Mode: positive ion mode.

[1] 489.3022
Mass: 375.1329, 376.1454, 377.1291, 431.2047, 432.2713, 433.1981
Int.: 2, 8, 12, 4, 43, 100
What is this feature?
Best ion formula, uncertain: C29H44O4P+. The selected precursor is its M+2 isotope peak. It comes off at 355 s.

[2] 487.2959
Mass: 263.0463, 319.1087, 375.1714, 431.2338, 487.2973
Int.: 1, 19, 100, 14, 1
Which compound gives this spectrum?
[M+H]+ of C29H43O4P; best candidate, uncertain: CC(C)(C)c1cc2c(c(C(C)(C)C)c1)OP(=O)(O)Oc1c(cc(C(C)(C)C)cc1C(C)(C)C)C2. Likely class: Organic phosphoric acids and derivatives. It comes off at 359 s.
Possible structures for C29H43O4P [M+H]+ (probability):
  CC(C)(C)c1cc2c(c(C(C)(C)C)c1)OP(=O)(O)Oc1c(cc(C(C)(C)C)cc1C(C)(C)C)C2, p=0.54
  CC(C)(C)c1ccc2c(C(C)(C)C)c1Cc1c(C(C)(C)C)ccc(c1C(C)(C)C)OP(=O)(O)O2, p=0.04
  COP1(=O)Oc2c(cc(C(C)(C)C)cc2C(C)(C)C)-c2cc(C(C)(C)C)cc(C(C)(C)C)c2O1, p=0.04
  CC(C)(C)c1cc2c(c(C(C)(C)C)c1)Cc1c(cc(C(C)(C)C)cc1C(C)(C)C)OP(=O)(O)O2, p=0.04
  something else, p=0.34
Peak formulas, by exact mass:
  m/z 319.1087 C17H20O4P+
  m/z 375.1714 C21H28O4P+
  m/z 431.2338 C25H36O4P+ loss of C4H8
  m/z 487.2973 C29H44O4P+ (precursor)

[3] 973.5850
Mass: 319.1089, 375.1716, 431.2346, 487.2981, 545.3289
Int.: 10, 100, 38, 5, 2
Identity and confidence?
Best ion formula, uncertain: C58H87O8P2+. It comes off at 363 s.
Possible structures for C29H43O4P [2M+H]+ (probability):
  CC(C)(C)c1cc2c(c(C(C)(C)C)c1)OP(=O)(O)Oc1c(cc(C(C)(C)C)cc1C(C)(C)C)C2, p=0.30
  something else, p=0.70
Peak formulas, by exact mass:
  m/z 319.1089 C17H20O4P+
  m/z 375.1716 C21H28O4P+
  m/z 431.2346 C25H36O4P+

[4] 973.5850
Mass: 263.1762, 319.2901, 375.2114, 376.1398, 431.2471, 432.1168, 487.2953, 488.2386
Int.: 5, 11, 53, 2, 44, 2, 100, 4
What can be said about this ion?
Best ion formula, uncertain: C58H87O8P2+. A better scan would help confirm this. It comes off at 363 s.
Peak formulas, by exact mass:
  m/z 263.1762 C13H28O3P+
  m/z 375.2114 C29H27+
  m/z 431.2471 C22H41O4P2+

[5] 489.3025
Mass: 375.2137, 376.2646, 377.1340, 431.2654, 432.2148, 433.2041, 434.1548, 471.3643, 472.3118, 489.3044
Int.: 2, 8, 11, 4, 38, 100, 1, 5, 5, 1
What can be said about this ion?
Best ion formula, uncertain: C29H44O4P+. The selected precursor is its M+2 isotope peak. It comes off at 364 s.

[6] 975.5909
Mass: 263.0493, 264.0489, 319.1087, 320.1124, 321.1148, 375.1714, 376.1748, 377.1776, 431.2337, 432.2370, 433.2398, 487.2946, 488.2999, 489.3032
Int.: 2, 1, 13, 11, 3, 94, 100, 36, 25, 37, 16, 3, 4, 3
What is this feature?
Best ion formula, uncertain: C58H87O8P2+. The selected precursor is its M+2 isotope peak. It comes off at 366 s.

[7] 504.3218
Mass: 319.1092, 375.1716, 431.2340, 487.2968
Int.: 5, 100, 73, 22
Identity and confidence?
Best ion formula, uncertain: C29H47NO4P+. It comes off at 367 s.
Possible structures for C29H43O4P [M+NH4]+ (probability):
  CC(C)(C)c1cc2c(c(C(C)(C)C)c1)OP(=O)(O)Oc1c(cc(C(C)(C)C)cc1C(C)(C)C)C2, p=0.47
  something else, p=0.53
Peak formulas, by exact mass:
  m/z 319.1092 C17H20O4P+
  m/z 375.1716 C21H28O4P+
  m/z 431.2340 C25H36O4P+ loss of C4H11N
  m/z 487.2968 C29H44O4P+ loss of NH3

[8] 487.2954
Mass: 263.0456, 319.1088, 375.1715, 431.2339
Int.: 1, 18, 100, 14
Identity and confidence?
[M+H]+ of C29H43O4P; best candidate, uncertain: CC(C)(C)c1cc2c(c(C(C)(C)C)c1)OP(=O)(O)Oc1c(cc(C(C)(C)C)cc1C(C)(C)C)C2. Likely class: Organic phosphoric acids and derivatives. It comes off at 368 s.
Possible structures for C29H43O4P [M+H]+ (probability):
  CC(C)(C)c1cc2c(c(C(C)(C)C)c1)OP(=O)(O)Oc1c(cc(C(C)(C)C)cc1C(C)(C)C)C2, p=0.54
  CC(C)(C)c1ccc2c(C(C)(C)C)c1Cc1c(C(C)(C)C)ccc(c1C(C)(C)C)OP(=O)(O)O2, p=0.04
  COP1(=O)Oc2c(cc(C(C)(C)C)cc2C(C)(C)C)-c2cc(C(C)(C)C)cc(C(C)(C)C)c2O1, p=0.04
  CC(C)(C)c1cc2c(c(C(C)(C)C)c1)Cc1c(cc(C(C)(C)C)cc1C(C)(C)C)OP(=O)(O)O2, p=0.04
  something else, p=0.34
Peak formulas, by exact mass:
  m/z 319.1088 C17H20O4P+
  m/z 375.1715 C21H28O4P+
  m/z 431.2339 C25H36O4P+ loss of C4H8

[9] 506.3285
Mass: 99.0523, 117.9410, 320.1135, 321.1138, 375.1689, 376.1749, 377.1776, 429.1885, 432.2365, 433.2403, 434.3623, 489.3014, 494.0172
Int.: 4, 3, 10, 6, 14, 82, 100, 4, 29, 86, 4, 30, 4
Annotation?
Best ion formula, uncertain: C29H47NO4P+. The selected precursor is its M+2 isotope peak. It comes off at 374 s.

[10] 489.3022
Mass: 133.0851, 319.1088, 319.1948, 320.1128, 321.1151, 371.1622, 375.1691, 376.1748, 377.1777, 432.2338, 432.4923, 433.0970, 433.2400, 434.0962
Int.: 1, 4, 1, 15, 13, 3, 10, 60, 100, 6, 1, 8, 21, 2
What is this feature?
Best ion formula, uncertain: C29H44O4P+. The selected precursor is its M+2 isotope peak. It comes off at 375 s.

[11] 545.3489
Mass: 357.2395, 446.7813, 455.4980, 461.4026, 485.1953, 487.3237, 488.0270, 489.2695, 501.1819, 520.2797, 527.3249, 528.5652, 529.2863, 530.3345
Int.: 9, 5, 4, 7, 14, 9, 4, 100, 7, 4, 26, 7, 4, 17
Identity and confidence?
Best ion formula, uncertain: C31H50N2O4P+. This ion alone may not settle the call. Some main peaks are unassigned, so the spectrum may be mixed. It comes off at 377 s.

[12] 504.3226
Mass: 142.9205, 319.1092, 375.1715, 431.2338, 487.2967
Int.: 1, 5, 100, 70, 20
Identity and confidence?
Best ion formula, uncertain: C29H47NO4P+. It comes off at 378 s.
Possible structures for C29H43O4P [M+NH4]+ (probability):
  CC(C)(C)c1cc2c(c(C(C)(C)C)c1)OP(=O)(O)Oc1c(cc(C(C)(C)C)cc1C(C)(C)C)C2, p=0.47
  something else, p=0.53
Peak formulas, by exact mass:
  m/z 319.1092 C17H20O4P+
  m/z 375.1715 C21H28O4P+
  m/z 431.2338 C25H36O4P+ loss of C4H11N
  m/z 487.2967 C29H44O4P+ loss of NH3

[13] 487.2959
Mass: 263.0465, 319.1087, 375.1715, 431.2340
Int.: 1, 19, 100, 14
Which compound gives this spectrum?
[M+H]+ of C29H43O4P; best candidate, uncertain: CC(C)(C)c1cc2c(c(C(C)(C)C)c1)OP(=O)(O)Oc1c(cc(C(C)(C)C)cc1C(C)(C)C)C2. It comes off at 378 s.
Possible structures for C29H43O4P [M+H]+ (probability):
  CC(C)(C)c1cc2c(c(C(C)(C)C)c1)OP(=O)(O)Oc1c(cc(C(C)(C)C)cc1C(C)(C)C)C2, p=0.54
  CC(C)(C)c1ccc2c(C(C)(C)C)c1Cc1c(C(C)(C)C)ccc(c1C(C)(C)C)OP(=O)(O)O2, p=0.04
  COP1(=O)Oc2c(cc(C(C)(C)C)cc2C(C)(C)C)-c2cc(C(C)(C)C)cc(C(C)(C)C)c2O1, p=0.04
  CC(C)(C)c1cc2c(c(C(C)(C)C)c1)Cc1c(cc(C(C)(C)C)cc1C(C)(C)C)OP(=O)(O)O2, p=0.04
  something else, p=0.34
Peak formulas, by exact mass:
  m/z 319.1087 C17H20O4P+
  m/z 375.1715 C21H28O4P+
  m/z 431.2340 C25H36O4P+ loss of C4H8

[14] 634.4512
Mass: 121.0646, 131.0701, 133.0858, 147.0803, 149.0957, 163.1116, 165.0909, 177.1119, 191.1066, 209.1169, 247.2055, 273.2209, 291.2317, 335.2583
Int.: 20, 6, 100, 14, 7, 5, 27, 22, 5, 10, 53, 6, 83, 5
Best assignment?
[M+NH4]+ of C33H60O10; best candidate, uncertain: Nonoxynol-9, CCCCCCCCCc1ccc(OCCOCCOCCOCCOCCOCCOCCOCCOCCO)cc1. It comes off at 393 s.
Possible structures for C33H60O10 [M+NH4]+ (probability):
  Nonoxynol-9, CCCCCCCCCc1ccc(OCCOCCOCCOCCOCCOCCOCCOCCOCCO)cc1, p=0.52
  CCC(C)CCC(CC)c1ccc(OCCOCCOCCOCCOCCOCCOCCOCCOCCO)cc1, p=0.07
  CCC(C)CC(C)(CC)c1ccc(OCCOCCOCCOCCOCCOCCOCCOCCOCCO)cc1, p=0.06
  CCCCCCC(C)(C)c1ccc(OCCOCCOCCOCCOCCOCCOCCOCCOCCO)cc1, p=0.05
  something else, p=0.30
Peak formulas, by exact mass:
  m/z 121.0646 C8H9O+
  m/z 131.0701 C6H11O3+
  m/z 133.0858 C6H13O3+
  m/z 147.0803 C10H11O+
  m/z 149.0957 C10H13O+
  m/z 163.1116 C11H15O+
  m/z 165.0909 C10H13O2+
  m/z 177.1119 C8H17O4+
  m/z 191.1066 C12H15O2+
  m/z 209.1169 C12H17O3+
  m/z 247.2055 C17H27O+
  m/z 273.2209 C19H29O+
  m/z 291.2317 C19H31O2+
  m/z 335.2583 C21H35O3+

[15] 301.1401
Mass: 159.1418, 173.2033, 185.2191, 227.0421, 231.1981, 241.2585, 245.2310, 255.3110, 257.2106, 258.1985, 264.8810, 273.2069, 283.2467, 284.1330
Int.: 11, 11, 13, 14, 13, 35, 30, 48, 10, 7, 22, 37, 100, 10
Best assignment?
Best ion formula, uncertain: C16H22NaO4+. This ion alone may not settle the call. It comes off at 396 s.

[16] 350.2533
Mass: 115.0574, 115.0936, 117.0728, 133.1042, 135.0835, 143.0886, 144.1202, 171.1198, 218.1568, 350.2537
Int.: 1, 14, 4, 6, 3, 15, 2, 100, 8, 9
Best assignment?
Ranked ion formulas (unconfirmed): C18H40NOS2+, score 0.10. It comes off at 398 s.

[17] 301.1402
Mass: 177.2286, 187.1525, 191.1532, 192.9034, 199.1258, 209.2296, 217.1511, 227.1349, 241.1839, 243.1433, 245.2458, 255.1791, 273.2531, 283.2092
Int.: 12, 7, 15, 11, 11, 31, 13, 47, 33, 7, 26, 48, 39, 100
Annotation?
The ion is C16H22NaO4+. This ion alone may not settle the call. It comes off at 408 s.

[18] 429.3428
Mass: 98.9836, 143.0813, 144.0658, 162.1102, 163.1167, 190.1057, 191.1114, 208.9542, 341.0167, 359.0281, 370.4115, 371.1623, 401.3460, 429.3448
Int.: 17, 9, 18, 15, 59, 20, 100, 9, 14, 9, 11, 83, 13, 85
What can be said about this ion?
By mass alone: 144.0658 C6H10NO3+, 143.0813 C6H11N2O2+. It comes off at 411 s.

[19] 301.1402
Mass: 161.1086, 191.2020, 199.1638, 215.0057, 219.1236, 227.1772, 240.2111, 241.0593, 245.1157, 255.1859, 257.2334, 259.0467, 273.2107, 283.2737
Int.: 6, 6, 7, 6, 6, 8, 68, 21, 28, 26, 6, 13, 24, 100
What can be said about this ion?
Best ion formula, uncertain: C16H22NaO4+. It comes off at 418 s.

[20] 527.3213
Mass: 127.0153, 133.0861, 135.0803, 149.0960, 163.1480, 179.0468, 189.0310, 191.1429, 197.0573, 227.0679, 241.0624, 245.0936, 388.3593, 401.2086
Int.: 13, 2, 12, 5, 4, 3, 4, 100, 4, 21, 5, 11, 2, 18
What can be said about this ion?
By mass alone: 149.0960 C10H13O+, 135.0803 C9H11O+. It comes off at 422 s.

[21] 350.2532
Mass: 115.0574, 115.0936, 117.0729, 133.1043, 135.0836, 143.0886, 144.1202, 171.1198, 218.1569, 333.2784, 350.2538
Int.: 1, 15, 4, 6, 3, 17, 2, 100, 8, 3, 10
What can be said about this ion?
Ranked ion formulas (unconfirmed): C18H40NOS2+, score 0.11. It comes off at 441 s.

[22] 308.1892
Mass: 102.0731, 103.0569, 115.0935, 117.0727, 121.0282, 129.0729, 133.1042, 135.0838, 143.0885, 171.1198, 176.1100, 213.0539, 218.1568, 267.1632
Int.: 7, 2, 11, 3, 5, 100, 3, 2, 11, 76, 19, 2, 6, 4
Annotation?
No annotation. It comes off at 443 s.

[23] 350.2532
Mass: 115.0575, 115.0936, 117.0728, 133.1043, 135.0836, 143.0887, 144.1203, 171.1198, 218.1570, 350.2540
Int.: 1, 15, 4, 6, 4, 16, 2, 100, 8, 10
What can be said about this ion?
Ranked ion formulas (unconfirmed): C18H40NOS2+, score 0.17. It comes off at 454 s.

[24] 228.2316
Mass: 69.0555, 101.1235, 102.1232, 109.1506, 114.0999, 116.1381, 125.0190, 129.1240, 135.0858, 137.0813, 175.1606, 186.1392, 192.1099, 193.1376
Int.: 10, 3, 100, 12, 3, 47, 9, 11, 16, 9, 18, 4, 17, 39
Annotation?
Best ion formula, uncertain: C14H30NO+. A better scan would help confirm this. Some main peaks are unassigned, so the spectrum may be mixed. It comes off at 458 s.

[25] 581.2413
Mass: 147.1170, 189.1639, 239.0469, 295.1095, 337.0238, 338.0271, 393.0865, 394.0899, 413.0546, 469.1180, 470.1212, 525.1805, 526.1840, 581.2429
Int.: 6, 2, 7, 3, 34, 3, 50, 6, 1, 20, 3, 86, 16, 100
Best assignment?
Mass differences fit C4H8 to 525.1805. By mass alone: 147.1170 C11H15+. Ranked ion formulas (unconfirmed): C30H37N4O6S+, score 0.08. It comes off at 471 s.

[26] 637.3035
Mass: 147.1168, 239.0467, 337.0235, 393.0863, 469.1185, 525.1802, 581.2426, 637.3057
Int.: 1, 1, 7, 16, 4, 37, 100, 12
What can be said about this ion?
Best ion formula, uncertain: C33H51O8P2+. This ion alone may not settle the call. It comes off at 479 s.
Peak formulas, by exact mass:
  m/z 337.0235 C11H15O8P2+
  m/z 393.0863 C15H23O8P2+
  m/z 525.1802 C25H35O8P2+
  m/z 581.2426 C29H43O8P2+ loss of C4H8
  m/z 637.3057 C33H51O8P2+ (precursor)

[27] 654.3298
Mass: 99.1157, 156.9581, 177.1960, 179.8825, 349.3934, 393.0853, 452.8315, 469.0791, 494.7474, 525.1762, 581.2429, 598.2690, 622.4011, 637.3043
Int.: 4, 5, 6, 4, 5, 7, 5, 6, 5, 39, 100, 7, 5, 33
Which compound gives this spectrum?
Ion C33H54NO8P2+, likely [M+NH4]+ of C33H50O8P2; structure open. A better scan would help confirm this. It comes off at 480 s.
Possible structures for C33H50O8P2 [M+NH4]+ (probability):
  CC(C)(C)c1ccc(OP2(=O)OCC3(CO2)COP(=O)(Oc2ccc(C(C)(C)C)cc2C(C)(C)C)OC3)c(C(C)(C)C)c1, p=0.28
  something else, p=0.72
Peak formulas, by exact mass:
  m/z 99.1157 C7H15+
  m/z 393.0853 C15H23O8P2+
  m/z 581.2429 C29H43O8P2+ loss of C4H11N
  m/z 598.2690 C29H46NO8P2+ loss of C4H8
  m/z 637.3043 C33H51O8P2+ loss of NH3

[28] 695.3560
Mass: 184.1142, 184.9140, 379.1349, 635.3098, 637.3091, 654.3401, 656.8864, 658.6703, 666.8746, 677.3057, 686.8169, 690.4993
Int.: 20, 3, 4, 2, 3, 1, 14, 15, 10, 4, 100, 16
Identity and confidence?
Best ion formula, uncertain: C35H57N2O8P2+. This ion alone may not settle the call. Some main peaks are unassigned, so the spectrum may be mixed. It comes off at 480 s.

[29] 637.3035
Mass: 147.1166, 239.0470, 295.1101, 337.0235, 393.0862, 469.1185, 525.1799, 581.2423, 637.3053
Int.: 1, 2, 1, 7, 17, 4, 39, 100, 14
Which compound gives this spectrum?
Best ion formula, uncertain: C33H51O8P2+. This ion alone may not settle the call. It comes off at 488 s.
Peak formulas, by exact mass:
  m/z 337.0235 C11H15O8P2+
  m/z 393.0862 C15H23O8P2+
  m/z 525.1799 C25H35O8P2+
  m/z 581.2423 C29H43O8P2+ loss of C4H8
  m/z 637.3053 C33H51O8P2+ (precursor)

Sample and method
Instrument: LTQ Velos ETD
Method: lipidomics LC-MS/MS positive mode
Run type: pooled QC
Data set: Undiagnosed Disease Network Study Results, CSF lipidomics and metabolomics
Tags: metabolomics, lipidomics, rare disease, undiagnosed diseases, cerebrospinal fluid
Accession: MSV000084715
